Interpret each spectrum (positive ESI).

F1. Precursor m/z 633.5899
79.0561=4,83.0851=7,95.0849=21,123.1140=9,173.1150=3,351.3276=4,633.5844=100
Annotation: Low-mass fragments fit 95.0849 C7H11+, 83.0851 C6H11+. Formula: undetermined. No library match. Retention 437 s.

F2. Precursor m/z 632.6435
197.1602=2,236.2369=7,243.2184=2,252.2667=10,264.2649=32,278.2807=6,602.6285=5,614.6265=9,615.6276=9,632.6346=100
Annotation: The ion is C42H82NO2+. Retention 441 s.

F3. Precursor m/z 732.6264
71.0858=18 [C5H11+],85.1018=12 [C6H13+],102.9853=22 [C3H3O2S+],113.1331=7 [C8H17+],120.9958=100 [C3H5O3S+],127.1454=3,193.0160=7 [C6H9O5S+],194.0170=6,251.2724=7 [C18H35+],286.2640=9,367.3269=5,463.3039=20
Annotation: Best ion formula, uncertain: C42H86NO6S+. Retention 442 s.
Structure candidates for C42H82O6S [M+NH4]+, most likely first: 0.23 octadecyl 3-(3-octadecoxy-3-oxopropyl)sulfonylpropanoate, CCCCCCCCCCCCCCCCCCOC(=O)CCS(=O)(=O)CCC(=O)OCCCCCCCCCCCCCCCCCC; 0.77 none of these

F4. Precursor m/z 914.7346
67.0532=16 [C5H7+],79.0548=17 [C6H7+],95.0862=17 [C7H11+],105.0700=14 [C8H9+],119.0850=29 [C9H11+],131.0858=17 [C10H11+],145.1010=20 [C11H13+],147.1165=23 [C11H15+],161.1326=16 [C12H17+],201.1638=18 [C15H21+],285.2210=19 [C20H29O+],297.2462=16 [C21H31N+•],337.2761=13 [C24H35N+•],355.0659=14,553.5065=20,569.4556=26 [C37H61O4+],595.4714=44 [C39H63O4+],601.5178=83 [C39H69O4+],615.4996=100 [C39H67O5+],617.5140=54 [C39H69O5+],879.7404=17,914.7216=19 [precursor]
Annotation: Best ion formula, uncertain: C59H96NO6+. Likely class: Glycerolipids. Retention 444 s.

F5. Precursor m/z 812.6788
81.0701=10 [C6H9+],95.0858=9 [C7H11+],101.0605=9 [C5H9O2+],135.1182=11,147.0817=9,149.1353=14,159.1217=8,171.1139=8,189.1631=13 [C14H21+],191.0712=20 [C11H11O3+],197.0806=100 [C10H13O4+],231.0993=11,245.2320=12,249.1138=8,307.2293=8,319.1920=8,331.1892=8 [C20H27O4+],464.3264=9,547.4740=19,777.7589=20,795.6394=17,812.6712=28 [precursor]
Annotation: Best ion formula, uncertain: C51H90NO6+. Retention 445 s.

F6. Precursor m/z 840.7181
79.0518=53,123.0805=34 [C8H11O+],129.0683=71,147.1157=26 [C11H15+],161.1291=34,163.1485=32 [C12H19+],203.1839=32,213.1637=43 [C16H21+],220.2211=26,225.1650=47 [C17H21+],241.1930=28,293.2245=34 [C22H29+],311.2613=55 [C22H33N+•],313.2760=27 [C22H35N+•],495.4370=67 [C31H59O4+],521.4566=40 [C33H61O4+],543.4390=24 [C35H59O4+],544.4444=24 [C35H60O4+•],567.4424=100 [C37H59O4+],575.5026=48 [C37H67O4+],595.4696=37 [C39H63O4+],824.6852=39 [C53H92O6+•]
Annotation: Best ion formula, uncertain: C53H94NO6+. Retention 453 s.

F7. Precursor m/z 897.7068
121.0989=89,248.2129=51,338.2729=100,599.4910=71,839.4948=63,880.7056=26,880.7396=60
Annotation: Best ion formula, uncertain: C57H94NaO6+. This ion alone may not settle the call. Retention 454 s.

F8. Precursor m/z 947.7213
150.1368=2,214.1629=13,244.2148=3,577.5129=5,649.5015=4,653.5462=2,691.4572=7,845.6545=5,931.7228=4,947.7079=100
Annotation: Best ion formula, uncertain: C61H96NaO6+. This ion alone may not settle the call. Retention 455 s.

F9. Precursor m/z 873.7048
483.4418=10 [C30H59O4+],573.4860=6,574.4929=8,575.4938=7,577.5139=7 [C35H70NaO4+],600.5052=11,602.5062=14,603.5219=12,873.6948=100 [precursor]
Annotation: Best ion formula, uncertain: C55H94NaO6+. Retention 460 s.

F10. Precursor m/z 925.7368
292.2368=4,351.2316=5 [C24H31O2+],486.3112=2 [C33H42O3+•],601.5138=3,624.4124=10 [C42H56O4+•],645.4847=7 [C43H65O4+],925.7231=100 [precursor]
Annotation: Best ion formula, uncertain: C61H97O6+. Retention 462 s.

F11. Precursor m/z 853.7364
199.1355=16,573.4847=8 [C37H65O4+],574.4922=7 [C37H66O4+•],597.4878=4 [C39H65O4+],598.4955=4 [C39H66O4+•],853.7253=100 [precursor]
Annotation: Best ion formula, uncertain: C55H97O6+. Likely class: Glycerolipids. Retention 474 s.

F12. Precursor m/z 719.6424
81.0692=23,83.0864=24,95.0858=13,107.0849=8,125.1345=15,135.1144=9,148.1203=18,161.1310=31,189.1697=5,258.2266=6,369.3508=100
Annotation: Low-mass fragments fit 107.0849 C8H11+, 95.0858 C7H11+, 83.0864 C6H11+, 81.0692 C6H9+. Formula: undetermined. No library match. Retention 481 s.

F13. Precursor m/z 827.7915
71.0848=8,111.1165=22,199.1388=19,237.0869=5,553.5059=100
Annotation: Low-mass fragments fit 111.1165 C8H15+, 71.0848 C5H11+. Formula: undetermined. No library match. Retention 485 s.

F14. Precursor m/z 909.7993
429.0843=5,607.5558=7,609.5544=3,636.5808=6 [C44H76O2+•],637.5900=3 [C44H77O2+],681.5823=12 [C45H77O4+],909.7902=100 [precursor]
Annotation: Best ion formula, uncertain: C59H105O6+. Retention 485 s.

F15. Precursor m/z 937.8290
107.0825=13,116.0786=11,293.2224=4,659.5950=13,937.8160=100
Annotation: Best ion formula, uncertain: C61H109O6+. Retention 489 s.

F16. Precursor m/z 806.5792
89.0587=20,184.0723=100 [C5H15NO4P+]
Annotation: Ion C46H81NO8P+, likely [M+H]+ of C46H80NO8P; structure open. Likely class: Glycerophospholipids. Retention 501 s.

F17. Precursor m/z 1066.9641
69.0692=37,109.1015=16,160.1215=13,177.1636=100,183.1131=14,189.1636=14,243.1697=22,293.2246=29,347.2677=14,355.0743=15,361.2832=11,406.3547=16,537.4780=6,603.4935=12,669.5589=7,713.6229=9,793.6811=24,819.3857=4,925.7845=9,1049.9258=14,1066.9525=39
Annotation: Neutral losses: NH3 to 1049.9258. Low-mass fragments fit 109.1015 C8H13+, 69.0692 C5H9+. Formula: undetermined. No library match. Retention 517 s.

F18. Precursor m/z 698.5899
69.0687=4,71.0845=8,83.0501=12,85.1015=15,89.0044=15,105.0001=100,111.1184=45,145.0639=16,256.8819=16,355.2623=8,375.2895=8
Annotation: Low-mass fragments fit 85.1015 C6H13+, 83.0501 C5H7O+, 71.0845 C5H11+. Formula: undetermined. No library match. Retention 547 s.

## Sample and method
Instrument: 6560 Q-TOF LC/MS
Study design: Untargeted LC-HRMS lipidomics platform applied to zebrafish liver tissue.
Run type: pooled QC
Dataset: Lipidomics of zebrafish liver tissues
